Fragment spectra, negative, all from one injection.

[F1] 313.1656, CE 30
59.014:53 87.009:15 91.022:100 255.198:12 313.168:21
Ion formula probably C16H25O6-. A better scan would help confirm this. The spectrum may be mixed. Retention time: 12.4 min.

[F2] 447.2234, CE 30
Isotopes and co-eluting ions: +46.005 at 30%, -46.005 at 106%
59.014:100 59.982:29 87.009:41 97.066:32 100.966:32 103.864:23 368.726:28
Ion formula probably C21H35O10-. Estimated probability 0.78. Retention time: 12.4 min.
Fragment ions: 59.014 = C2H3O2-; 87.009 = C3H3O3-; 97.066 = C6H9O-

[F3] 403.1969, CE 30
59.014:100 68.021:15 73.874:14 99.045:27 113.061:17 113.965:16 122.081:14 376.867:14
Ion formula probably C19H31O9-. Estimated probability 0.88. The spectrum may be mixed. Retention time: 12.4 min.
Fragment ions: 59.014 = C2H3O2-; 99.045 = C5H7O2-; 113.061 = C6H9O2-

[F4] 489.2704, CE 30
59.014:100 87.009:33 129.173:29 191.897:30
Ion formula probably C24H41O10-. Another ion of the same compound would help confirm this. Estimated probability 0.85. The spectrum may be mixed. Retention time: 12.4 min.
Fragment ions: 59.014 = C2H3O2-; 87.009 = C3H3O3-

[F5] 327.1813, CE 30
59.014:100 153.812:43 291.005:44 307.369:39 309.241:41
The ion is C17H27O6-. A better scan would help confirm this. The spectrum may be mixed. Retention time: 12.4 min.

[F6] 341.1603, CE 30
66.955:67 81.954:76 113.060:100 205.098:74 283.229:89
Ion formula probably C17H25O7-. The spectrum may be mixed. Retention time: 12.4 min.

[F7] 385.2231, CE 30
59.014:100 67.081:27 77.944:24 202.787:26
Ion formula probably C20H33O7-. Estimated probability 0.72. The spectrum may be mixed. Retention time: 12.4 min.
Fragment ions: 59.014 = C2H3O2-

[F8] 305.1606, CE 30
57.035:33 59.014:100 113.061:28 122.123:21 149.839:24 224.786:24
Ion formula probably C14H25O7-. Estimated probability 0.57. The spectrum may be mixed. Retention time: 12.4 min.
Fragment ions: 57.035 = C3H5O-; 59.014 = C2H3O2-; 113.061 = C6H9O2-

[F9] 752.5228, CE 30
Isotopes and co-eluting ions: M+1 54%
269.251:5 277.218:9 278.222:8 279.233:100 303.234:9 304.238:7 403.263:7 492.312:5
Ion C42H75NO8P-, likely [M-H]- of C42H76NO8P; structure open. Class: Glycerophospholipids. Estimated probability 0.95. Retention time: 12.4 min.
Candidates for C42H76NO8P [M-H]-, with the chance of each: 13% CCCCCC=CCC=CCCCCCCCC(=O)OCC(COP(=O)(O)OCCNC)OC(=O)CCCCCCCC=CCC=CCCCCC; 87% not listed
Fragment ions: 277.218 = C18H29O2-; 279.233 = C18H31O2-; 403.263 = C21H40O5P-

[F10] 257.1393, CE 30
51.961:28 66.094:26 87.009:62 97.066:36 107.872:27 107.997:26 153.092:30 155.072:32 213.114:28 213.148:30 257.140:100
Ion formula probably C13H21O5-. The spectrum may be mixed. Retention time: 12.5 min.

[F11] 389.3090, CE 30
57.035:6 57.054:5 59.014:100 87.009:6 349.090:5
Ranked ion formulas (unconfirmed): C22H45O3S-, score 0.34. The spectrum may be mixed. Retention time: 12.5 min.

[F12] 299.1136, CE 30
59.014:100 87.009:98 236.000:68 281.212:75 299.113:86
Ion formula probably C14H19O7-. Estimated probability 0.64. The spectrum may be mixed. Retention time: 12.5 min.
Fragment ions: 59.014 = C2H3O2-; 87.009 = C3H3O3-; 299.113 = precursor

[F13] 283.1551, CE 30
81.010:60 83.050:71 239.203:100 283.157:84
The ion is C15H23O5-. A better scan would help confirm this. The spectrum may be mixed. Retention time: 12.5 min.

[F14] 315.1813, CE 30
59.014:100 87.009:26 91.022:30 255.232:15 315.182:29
Ion formula probably C16H27O6-. Estimated probability 0.66. The spectrum may be mixed. Retention time: 12.5 min.
Fragment ions: 59.014 = C2H3O2-; 87.009 = C3H3O3-; 315.182 = precursor

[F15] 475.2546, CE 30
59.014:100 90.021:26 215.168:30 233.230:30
The ion is C23H39O10-. A better scan would help confirm this. Estimated probability 0.92. The spectrum may be mixed. Retention time: 12.5 min.
Fragment ions: 59.014 = C2H3O2-

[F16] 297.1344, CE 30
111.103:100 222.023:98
Ion formula probably C15H21O6-. A better scan would help confirm this. The spectrum may be mixed. Retention time: 12.5 min.

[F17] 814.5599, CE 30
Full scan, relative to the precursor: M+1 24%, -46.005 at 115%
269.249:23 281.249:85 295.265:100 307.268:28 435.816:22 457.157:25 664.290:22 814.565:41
Ion formula probably C44H81NO10P-. Another ion of the same compound would help confirm this. Estimated probability 0.82. Retention time: 12.5 min.
Fragment ions: 269.249 = C17H33O2-; 281.249 = C18H33O2-; 295.265 = C19H35O2-; 814.565 = precursor

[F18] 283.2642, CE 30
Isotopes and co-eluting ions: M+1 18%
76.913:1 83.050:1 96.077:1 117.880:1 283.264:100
The ion is C18H35O2-. May be an in-source fragment. Retention time: 12.5 min.

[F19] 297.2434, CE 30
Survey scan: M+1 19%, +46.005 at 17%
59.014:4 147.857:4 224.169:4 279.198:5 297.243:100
Ion formula probably C18H33O3-. Retention time: 12.5 min.

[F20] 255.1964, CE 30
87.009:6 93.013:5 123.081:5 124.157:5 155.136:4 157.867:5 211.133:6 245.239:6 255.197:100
The ion is C15H27O3-. A better scan would help confirm this. The spectrum may be mixed. Retention time: 12.5 min.

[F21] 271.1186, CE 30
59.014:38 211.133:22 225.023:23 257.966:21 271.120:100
Ion formula probably C13H19O6-. Estimated probability 0.64. The spectrum may be mixed. Retention time: 12.5 min.
Fragment ions: 59.014 = C2H3O2-; 271.120 = precursor

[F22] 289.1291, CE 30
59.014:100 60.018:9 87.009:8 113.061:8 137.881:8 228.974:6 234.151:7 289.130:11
Ion formula probably C13H21O7-. Estimated probability 0.80. The spectrum may be mixed. Retention time: 12.5 min.
Fragment ions: 59.014 = C2H3O2-; 87.009 = C3H3O3-; 113.061 = C6H9O2-; 289.130 = precursor

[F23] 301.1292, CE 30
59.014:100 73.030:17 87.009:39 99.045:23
Ion formula probably C14H21O7-. Estimated probability 0.62. The spectrum may be mixed. Retention time: 12.5 min.
Fragment ions: 59.014 = C2H3O2-; 73.030 = C3H5O2-; 87.009 = C3H3O3-; 99.045 = C5H7O2-

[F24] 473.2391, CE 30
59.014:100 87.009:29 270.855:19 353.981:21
Ion formula probably C23H37O10-. Another ion of the same compound would help confirm this. Estimated probability 0.62. The spectrum may be mixed. Retention time: 12.5 min.
Fragment ions: 59.014 = C2H3O2-; 87.009 = C3H3O3-

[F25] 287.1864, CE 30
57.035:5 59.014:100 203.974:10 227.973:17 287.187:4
Ion formula probably C15H27O5-. Another ion of the same compound would help confirm this. Estimated probability 0.83. The spectrum may be mixed. Retention time: 12.5 min.
Fragment ions: 57.035 = C3H5O-; 59.014 = C2H3O2-; 287.187 = precursor

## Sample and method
Sample origin: Caenorhabditis elegans
Instrument: Thermo Orbitrap ID-X Tribrid
Run details: genotype: wild type; time: day 1 adult; material: whole worms (day 1 adults); method: negative mode lipidomics, C18; medium: NGM plates with OP50, 51 mM NaCl; chromatography: Reversed phase; Thermo Accucore Vanquish C18+ UHPLC (100 x 2.1mm, 1.5um)
Data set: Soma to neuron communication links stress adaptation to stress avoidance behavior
